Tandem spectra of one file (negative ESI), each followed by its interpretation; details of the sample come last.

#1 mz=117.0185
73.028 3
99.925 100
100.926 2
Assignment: Ion formula C4H5O4-; adduct and structure open. The spectrum may be mixed. tR 3.7 min. CE 57.

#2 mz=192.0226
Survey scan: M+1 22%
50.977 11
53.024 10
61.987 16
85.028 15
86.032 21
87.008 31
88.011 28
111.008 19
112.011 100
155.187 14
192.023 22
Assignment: Ion formula C6H7O7-; adduct and structure open. What was isolated is the M+1 isotope of that ion. tR 3.6 min. CE 57.

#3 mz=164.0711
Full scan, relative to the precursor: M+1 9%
72.008 37 C2H2NO2- (C7H8 lost)
116.928 10
147.044 100 C9H7O2- (NH3 lost)
148.948 7
164.071 67 precursor
Assignment: Likely Phenylalanine, NC(Cc1ccccc1)C(=O)O (C9H11NO2, [M-H]-). Class: Carboxylic acids and derivatives. Estimated probability 0.75. tR 3.6 min. CE 57.
Candidates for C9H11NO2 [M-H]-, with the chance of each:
Phenylalanine, NC(Cc1ccccc1)C(=O)O (75%)
something else (25%)

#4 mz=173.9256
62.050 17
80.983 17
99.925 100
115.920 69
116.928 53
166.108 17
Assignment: Likely metal adduct ion. Estimated probability 0.86. tR 3.6 min. CE 57.

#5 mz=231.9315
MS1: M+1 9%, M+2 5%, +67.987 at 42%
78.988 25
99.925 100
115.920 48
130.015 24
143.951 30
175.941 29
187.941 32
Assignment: Likely inorganic or metal-containing ion. Estimated probability 0.80. tR 3.7 min. CE 57.

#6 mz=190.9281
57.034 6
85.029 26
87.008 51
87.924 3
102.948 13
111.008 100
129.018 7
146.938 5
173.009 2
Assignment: Likely inorganic or metal-containing ion. A better scan would help confirm this. Estimated probability 0.78. The spectrum may be mixed. tR 3.7 min. CE 57.

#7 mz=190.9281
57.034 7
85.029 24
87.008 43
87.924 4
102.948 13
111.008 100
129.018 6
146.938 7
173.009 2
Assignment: Likely inorganic or metal-containing ion. A better scan would help confirm this. Estimated probability 0.78. The spectrum may be mixed. tR 3.7 min. CE 57.

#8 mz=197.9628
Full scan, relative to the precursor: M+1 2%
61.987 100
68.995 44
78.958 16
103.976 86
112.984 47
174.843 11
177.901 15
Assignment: Probably not a sample metabolite as such: salt cluster ion, C2NO5F3Na-. Estimated probability 0.97. tR 3.8 min. CE 57.

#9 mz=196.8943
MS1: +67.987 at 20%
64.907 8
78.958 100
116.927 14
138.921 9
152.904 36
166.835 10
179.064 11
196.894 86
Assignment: Precursor loses CO2 to 152.904. tR 3.6 min. CE 57.

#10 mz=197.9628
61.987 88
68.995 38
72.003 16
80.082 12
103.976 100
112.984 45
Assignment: Probably not a sample metabolite as such: salt cluster ion, C2NO5F3Na-. Estimated probability 0.97. tR 3.6 min. CE 57.

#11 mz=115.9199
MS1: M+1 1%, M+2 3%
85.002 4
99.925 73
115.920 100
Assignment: Likely inorganic or metal-containing ion. A better scan would help confirm this. Estimated probability 0.78. tR 3.7 min. CE 57.

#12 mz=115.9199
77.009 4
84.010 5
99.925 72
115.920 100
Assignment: Likely inorganic or metal-containing ion. A better scan would help confirm this. Estimated probability 0.78. The spectrum may be mixed. tR 3.7 min. CE 57.

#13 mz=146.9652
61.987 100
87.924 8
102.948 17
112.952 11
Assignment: Likely inorganic or metal-containing ion. A better scan would help confirm this. Estimated probability 0.76. tR 3.7 min. CE 57.

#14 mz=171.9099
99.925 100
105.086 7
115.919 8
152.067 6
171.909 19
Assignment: Likely inorganic or metal-containing ion. Estimated probability 0.65. tR 3.6 min. CE 57.

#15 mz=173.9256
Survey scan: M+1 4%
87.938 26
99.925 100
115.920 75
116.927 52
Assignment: Likely metal adduct ion. Estimated probability 0.86. tR 3.7 min. CE 57.

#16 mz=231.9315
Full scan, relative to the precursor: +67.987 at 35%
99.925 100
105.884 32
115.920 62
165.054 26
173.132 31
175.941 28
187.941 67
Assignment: Likely inorganic or metal-containing ion. Estimated probability 0.80. tR 3.6 min. CE 57.

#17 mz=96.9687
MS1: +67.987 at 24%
78.958 100 CClO2- (H2O lost)
96.969 10 precursor
Assignment: Tentative composition CH2ClO3-. A better scan would help confirm this. Estimated probability 0.79. tR 3.7 min. CE 57.

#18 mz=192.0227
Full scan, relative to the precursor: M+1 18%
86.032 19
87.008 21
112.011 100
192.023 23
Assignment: Ion formula C6H7O7-; adduct and structure open. What was isolated is the M+1 isotope of that ion. tR 3.7 min. CE 57.

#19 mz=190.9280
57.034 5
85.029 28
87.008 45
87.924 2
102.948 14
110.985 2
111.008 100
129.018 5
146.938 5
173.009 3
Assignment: Likely inorganic or metal-containing ion. A better scan would help confirm this. Estimated probability 0.78. The spectrum may be mixed. tR 3.6 min. CE 57.

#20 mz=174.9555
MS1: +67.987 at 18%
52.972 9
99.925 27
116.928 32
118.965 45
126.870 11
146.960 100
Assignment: Likely inorganic or metal-containing ion. Estimated probability 0.80. tR 3.6 min. CE 57.

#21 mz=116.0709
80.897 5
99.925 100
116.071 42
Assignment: Ion formula C5H10NO2-; adduct and structure open. A better scan would help confirm this. The spectrum may be mixed. tR 3.7 min. CE 57.

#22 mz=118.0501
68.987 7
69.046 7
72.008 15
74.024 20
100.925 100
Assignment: Ion formula C4H8NO3-; adduct and structure open. The spectrum may be mixed. tR 3.7 min. CE 57.

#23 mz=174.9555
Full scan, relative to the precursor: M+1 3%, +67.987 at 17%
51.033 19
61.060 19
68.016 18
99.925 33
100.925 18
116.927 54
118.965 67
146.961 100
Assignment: Likely inorganic or metal-containing ion. Estimated probability 0.80. tR 3.7 min. CE 57.

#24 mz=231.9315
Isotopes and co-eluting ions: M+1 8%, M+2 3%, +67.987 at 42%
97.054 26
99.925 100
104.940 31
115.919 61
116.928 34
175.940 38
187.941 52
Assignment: Likely inorganic or metal-containing ion. Estimated probability 0.80. tR 3.8 min. CE 57.

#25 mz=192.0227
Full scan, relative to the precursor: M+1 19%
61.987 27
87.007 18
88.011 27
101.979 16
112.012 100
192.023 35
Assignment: Ion formula C6H7O7-; adduct and structure open. What was isolated is the M+1 isotope of that ion. tR 3.7 min. CE 57.

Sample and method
MS platform: Thermo Q Exactive HF hybrid Orbitrap
Medium: Brain Heart Infusion
Dose: 20 µM
Run type: medium control
Material: bacterial growth medium
Run details: factor: Telmisartan; sample source: bacterial growth media
Data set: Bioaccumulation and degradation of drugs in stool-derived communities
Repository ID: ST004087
